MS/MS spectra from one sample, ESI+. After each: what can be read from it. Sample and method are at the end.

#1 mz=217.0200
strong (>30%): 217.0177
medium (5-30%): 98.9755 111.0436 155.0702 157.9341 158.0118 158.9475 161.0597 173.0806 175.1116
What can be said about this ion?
Formula: undetermined. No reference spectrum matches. Elutes at 87.5 min.

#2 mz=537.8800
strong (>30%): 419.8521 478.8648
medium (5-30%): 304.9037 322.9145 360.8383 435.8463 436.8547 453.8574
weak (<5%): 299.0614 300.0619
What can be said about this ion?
Likely inorganic or metal-containing ion. Elutes at 88.8 min.

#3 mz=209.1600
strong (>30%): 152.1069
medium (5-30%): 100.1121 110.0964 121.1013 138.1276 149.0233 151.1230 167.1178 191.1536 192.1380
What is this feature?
Formula: undetermined. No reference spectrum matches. Elutes at 87.3 min.

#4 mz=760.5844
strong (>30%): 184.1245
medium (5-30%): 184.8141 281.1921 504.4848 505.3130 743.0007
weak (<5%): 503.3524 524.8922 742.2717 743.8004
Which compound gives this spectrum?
Tentative composition C42H83NO8P+. Class: Glycerophospholipids. Elutes at 88.9 min.
Fragment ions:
  503.3524 C27H52O6P+

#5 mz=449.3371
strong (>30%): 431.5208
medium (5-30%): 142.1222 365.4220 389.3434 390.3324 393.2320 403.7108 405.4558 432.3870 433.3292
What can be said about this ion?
Tentative composition C26H45N2O4+. A better scan would help confirm this. Elutes at 87.4 min.

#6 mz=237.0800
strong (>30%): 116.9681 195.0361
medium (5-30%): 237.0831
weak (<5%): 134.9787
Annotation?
Reads as calcium adduct ion (CaC8H21O3S+). Elutes at 87.6 min.

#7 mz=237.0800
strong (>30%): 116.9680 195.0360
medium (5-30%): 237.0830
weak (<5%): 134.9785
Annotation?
Reads as calcium adduct ion (CaC8H21O3S+). Elutes at 88.6 min.

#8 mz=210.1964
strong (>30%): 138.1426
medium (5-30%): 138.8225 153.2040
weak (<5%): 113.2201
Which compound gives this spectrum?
Ion formula C12H24N3+; adduct and structure open. A better scan would help confirm this. Much of the strong signal is not assigned to this ion. Elutes at 87.2 min.

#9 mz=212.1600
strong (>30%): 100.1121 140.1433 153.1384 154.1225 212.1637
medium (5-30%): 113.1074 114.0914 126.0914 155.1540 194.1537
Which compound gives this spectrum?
Formula: undetermined. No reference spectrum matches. Elutes at 88.3 min.

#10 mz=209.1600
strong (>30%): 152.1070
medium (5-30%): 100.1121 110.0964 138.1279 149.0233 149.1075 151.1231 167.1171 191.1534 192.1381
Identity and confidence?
Formula: undetermined. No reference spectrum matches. Elutes at 88.3 min.

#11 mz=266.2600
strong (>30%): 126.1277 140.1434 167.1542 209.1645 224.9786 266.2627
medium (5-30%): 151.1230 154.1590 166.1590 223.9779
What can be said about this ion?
Low-mass fragments fit 167.1542 C10H19N2+, 166.1590 C11H20N+, 154.1590 C10H20N+, 151.1230 C9H15N2+, 140.1434 C9H18N+, 126.1277 C8H16N+. Formula: undetermined. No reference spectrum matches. Elutes at 88.1 min.

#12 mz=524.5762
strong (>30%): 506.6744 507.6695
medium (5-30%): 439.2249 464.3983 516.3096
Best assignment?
Tentative composition C35H74NO+. A better scan would help confirm this. Elutes at 87.5 min.

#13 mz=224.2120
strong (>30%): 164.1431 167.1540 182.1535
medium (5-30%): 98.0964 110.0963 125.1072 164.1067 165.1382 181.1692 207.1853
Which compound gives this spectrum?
Likely formula C13H25N3 ([M+H]+, ion C13H26N3+). Elutes at 88.8 min.
Fragment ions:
  98.0964 C6H12N+
  110.0963 C7H12N+
  125.1072 C7H13N2+ (C6H13N lost)
  164.1431 C11H18N+ (C2H8N2 lost)
  165.1382 C10H17N2+ (C3H9N lost)
  167.1540 C10H19N2+ (C3H7N lost)
  181.1692 C11H21N2+ (C2H5N lost)
  207.1853 C13H23N2+ (NH3 lost)
Chance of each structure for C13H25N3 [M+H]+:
  0.11 CC(C)C1N2CC3(C)CN1CC(C)(C2)C3N
  0.89 other

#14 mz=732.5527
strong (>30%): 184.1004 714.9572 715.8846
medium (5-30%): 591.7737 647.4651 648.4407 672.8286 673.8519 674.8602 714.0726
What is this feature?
Tentative composition C40H79NO8P+. Elutes at 88.3 min.

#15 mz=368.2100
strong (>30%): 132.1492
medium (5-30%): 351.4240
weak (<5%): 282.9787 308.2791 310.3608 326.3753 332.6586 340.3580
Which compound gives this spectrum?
Low-mass fragments fit 132.1492 C6H18N3+. Ranked ion formulas (unconfirmed): C25H26N3+ (score 0.10, explains 30%). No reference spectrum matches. Elutes at 87.5 min.

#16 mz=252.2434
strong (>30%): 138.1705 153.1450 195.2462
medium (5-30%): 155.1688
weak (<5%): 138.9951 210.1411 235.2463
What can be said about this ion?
Ion formula C15H30N3+; adduct and structure open. A better scan would help confirm this. Much of the strong signal is not assigned to this ion. Elutes at 88.1 min.

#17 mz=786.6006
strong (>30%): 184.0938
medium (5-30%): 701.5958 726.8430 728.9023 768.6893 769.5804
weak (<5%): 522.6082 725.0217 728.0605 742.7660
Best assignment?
Tentative composition C44H85NO8P+. A better scan would help confirm this. Elutes at 88.0 min.

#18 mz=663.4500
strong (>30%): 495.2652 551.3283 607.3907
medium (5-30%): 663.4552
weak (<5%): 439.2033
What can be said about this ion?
[M+H]+ of C42H63O4P, probably Tris(2,4-di-tert-butylphenyl)phosphate, CC(C)(C)c1ccc(OP(=O)(Oc2ccc(C(C)(C)C)cc2C(C)(C)C)Oc2ccc(C(C)(C)C)cc2C(C)(C)C)c(C(C)(C)C)c1. Class: Organic phosphoric acids and derivatives. Elutes at 88.4 min.
Fragment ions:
  439.2033 C26H32O4P+
  495.2652 C30H40O4P+
  551.3283 C34H48O4P+
  607.3907 C38H56O4P+ (C4H8 lost)
  663.4552 precursor
Chance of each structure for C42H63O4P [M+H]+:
  0.80 Tris(2,4-di-tert-butylphenyl)phosphate, CC(C)(C)c1ccc(OP(=O)(Oc2ccc(C(C)(C)C)cc2C(C)(C)C)Oc2ccc(C(C)(C)C)cc2C(C)(C)C)c(C(C)(C)C)c1
  0.04 tris(3,5-ditert-butylphenyl) phosphate, CC(C)(C)c1cc(OP(=O)(Oc2cc(C(C)(C)C)cc(C(C)(C)C)c2)Oc2cc(C(C)(C)C)cc(C(C)(C)C)c2)cc(C(C)(C)C)c1
  0.16 other

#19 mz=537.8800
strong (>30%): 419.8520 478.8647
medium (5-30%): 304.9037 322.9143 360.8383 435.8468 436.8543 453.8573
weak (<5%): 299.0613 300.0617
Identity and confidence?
Likely inorganic or metal-containing ion. Elutes at 87.7 min.

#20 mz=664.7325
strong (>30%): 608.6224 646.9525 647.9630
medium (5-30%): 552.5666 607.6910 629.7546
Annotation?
Likely inorganic or metal-containing ion. Elutes at 87.3 min.

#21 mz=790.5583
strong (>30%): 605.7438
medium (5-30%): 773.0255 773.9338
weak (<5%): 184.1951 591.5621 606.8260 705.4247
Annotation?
Ion formula C42H81NO10P+; adduct and structure open. A better scan would help confirm this. Much of the strong signal is not assigned to this ion. Elutes at 87.4 min.

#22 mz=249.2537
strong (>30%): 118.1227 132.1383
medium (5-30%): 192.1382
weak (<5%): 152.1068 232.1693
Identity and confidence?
Low-mass fragments fit 132.1383 C7H18NO+, 118.1227 C6H16NO+. Formula: undetermined. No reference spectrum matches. Elutes at 87.7 min.

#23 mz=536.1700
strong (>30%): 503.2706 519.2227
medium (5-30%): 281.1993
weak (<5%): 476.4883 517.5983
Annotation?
Likely siloxane background ion. A better scan would help confirm this. Elutes at 87.5 min.

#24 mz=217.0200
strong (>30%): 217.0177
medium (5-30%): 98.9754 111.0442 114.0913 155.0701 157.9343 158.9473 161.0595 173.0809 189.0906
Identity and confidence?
Formula: undetermined. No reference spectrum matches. Elutes at 88.6 min.

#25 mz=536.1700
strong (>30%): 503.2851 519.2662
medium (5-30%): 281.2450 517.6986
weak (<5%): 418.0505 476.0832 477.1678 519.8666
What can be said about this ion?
Likely siloxane background ion. A better scan would help confirm this. Elutes at 88.6 min.

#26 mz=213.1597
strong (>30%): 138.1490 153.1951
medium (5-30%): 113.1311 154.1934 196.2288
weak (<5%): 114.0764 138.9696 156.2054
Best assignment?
Ion formula C11H21N2O2+; adduct and structure open. A better scan would help confirm this. Much of the strong signal is not assigned to this ion. Elutes at 87.3 min.

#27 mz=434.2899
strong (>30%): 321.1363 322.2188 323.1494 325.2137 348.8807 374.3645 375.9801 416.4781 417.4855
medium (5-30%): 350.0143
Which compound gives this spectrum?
Tentative composition C25H40NO5+. Much of the strong signal is not assigned to this ion. Elutes at 88.8 min.

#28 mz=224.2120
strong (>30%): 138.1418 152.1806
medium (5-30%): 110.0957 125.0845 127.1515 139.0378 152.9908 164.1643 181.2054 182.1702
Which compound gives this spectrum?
Ion formula C13H26N3+; adduct and structure open. A better scan would help confirm this. Much of the strong signal is not assigned to this ion. Elutes at 87.7 min.

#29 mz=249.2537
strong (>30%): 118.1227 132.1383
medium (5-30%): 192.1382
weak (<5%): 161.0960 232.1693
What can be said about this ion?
Low-mass fragments fit 132.1383 C7H18NO+, 118.1227 C6H16NO+. Formula: undetermined. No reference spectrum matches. Elutes at 88.8 min.

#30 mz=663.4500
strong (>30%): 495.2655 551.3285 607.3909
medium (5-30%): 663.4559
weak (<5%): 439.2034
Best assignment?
[M+H]+ of C42H63O4P, probably Tris(2,4-di-tert-butylphenyl)phosphate, CC(C)(C)c1ccc(OP(=O)(Oc2ccc(C(C)(C)C)cc2C(C)(C)C)Oc2ccc(C(C)(C)C)cc2C(C)(C)C)c(C(C)(C)C)c1. Class: Organic phosphoric acids and derivatives. Elutes at 87.4 min.
Fragment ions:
  439.2034 C26H32O4P+
  495.2655 C30H40O4P+
  551.3285 C34H48O4P+
  607.3909 C38H56O4P+ (C4H8 lost)
  663.4559 precursor
Chance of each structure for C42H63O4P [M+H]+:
  0.80 Tris(2,4-di-tert-butylphenyl)phosphate, CC(C)(C)c1ccc(OP(=O)(Oc2ccc(C(C)(C)C)cc2C(C)(C)C)Oc2ccc(C(C)(C)C)cc2C(C)(C)C)c(C(C)(C)C)c1
  0.04 tris(3,5-ditert-butylphenyl) phosphate, CC(C)(C)c1cc(OP(=O)(Oc2cc(C(C)(C)C)cc(C(C)(C)C)c2)Oc2cc(C(C)(C)C)cc(C(C)(C)C)c2)cc(C(C)(C)C)c1
  0.16 other

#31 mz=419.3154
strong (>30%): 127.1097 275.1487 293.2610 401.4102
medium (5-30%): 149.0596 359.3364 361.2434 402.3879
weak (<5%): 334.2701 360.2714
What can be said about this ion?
Tentative composition C26H43O4+. A better scan would help confirm this. Much of the strong signal is not assigned to this ion. Elutes at 88.9 min.

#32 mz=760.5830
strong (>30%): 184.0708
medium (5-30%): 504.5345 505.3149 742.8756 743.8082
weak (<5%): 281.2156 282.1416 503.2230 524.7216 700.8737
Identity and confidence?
Ion formula C42H83NO8P+; adduct and structure open. Elutes at 87.8 min.

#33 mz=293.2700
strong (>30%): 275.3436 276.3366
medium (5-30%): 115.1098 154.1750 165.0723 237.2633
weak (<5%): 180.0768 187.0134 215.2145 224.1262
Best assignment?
Ion formula C17H33N4+; adduct and structure open. A better scan would help confirm this. Much of the strong signal is not assigned to this ion. Elutes at 88.3 min.

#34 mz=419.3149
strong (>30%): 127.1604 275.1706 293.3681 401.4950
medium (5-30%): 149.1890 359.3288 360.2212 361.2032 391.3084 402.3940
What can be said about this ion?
Tentative composition C26H43O4+. A better scan would help confirm this. Much of the strong signal is not assigned to this ion. Elutes at 87.9 min.

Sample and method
Organism or sample type: Homo sapiens
Instrument: LTQ Orbitrap Velos
Run details: method: lipidomics LC-MS/MS positive mode, HSS T3 column, LTQ Orbitrap Velos; material: primary human airway epithelial cells; time: 48 h; treatment: icMERS-CoV infection
Data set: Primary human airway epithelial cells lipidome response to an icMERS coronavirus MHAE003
